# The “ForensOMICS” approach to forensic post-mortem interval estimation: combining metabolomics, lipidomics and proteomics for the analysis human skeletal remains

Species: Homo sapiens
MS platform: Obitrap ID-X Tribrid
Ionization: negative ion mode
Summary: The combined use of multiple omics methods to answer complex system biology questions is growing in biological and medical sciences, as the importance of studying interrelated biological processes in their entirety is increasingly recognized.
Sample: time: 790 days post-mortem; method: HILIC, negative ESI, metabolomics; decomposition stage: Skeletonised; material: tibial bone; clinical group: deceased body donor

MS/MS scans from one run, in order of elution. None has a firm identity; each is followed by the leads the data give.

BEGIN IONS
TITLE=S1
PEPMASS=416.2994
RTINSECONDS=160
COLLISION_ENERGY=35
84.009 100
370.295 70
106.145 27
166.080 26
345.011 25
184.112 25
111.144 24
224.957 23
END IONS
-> Tentative composition C22H42NO6-. A better scan would help confirm this. The spectrum may be mixed.
Assigned peaks: 370.295 = C21H40NO4- (loss of CH2O2); 184.112 = C13H14N-; 84.009 = C3H2NO2-

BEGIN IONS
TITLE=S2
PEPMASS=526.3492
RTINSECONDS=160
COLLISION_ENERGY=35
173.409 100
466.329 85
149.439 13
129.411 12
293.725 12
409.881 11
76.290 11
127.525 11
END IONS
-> The ion is C25H53NO8P-. A better scan would help confirm this. Much of the strong signal is not assigned to this ion. The spectrum may be mixed.

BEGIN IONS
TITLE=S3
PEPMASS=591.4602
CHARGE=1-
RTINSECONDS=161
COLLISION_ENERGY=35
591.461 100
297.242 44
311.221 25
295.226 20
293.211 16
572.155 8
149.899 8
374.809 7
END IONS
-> Tentative composition C36H63O6-. Likely class: Fatty Acyls.
Assigned peaks: 591.461 = C36H63O6- (precursor); 311.221 = C18H31O4-; 297.242 = C18H33O3-; 295.226 = C18H31O3-; 293.211 = C18H29O3-
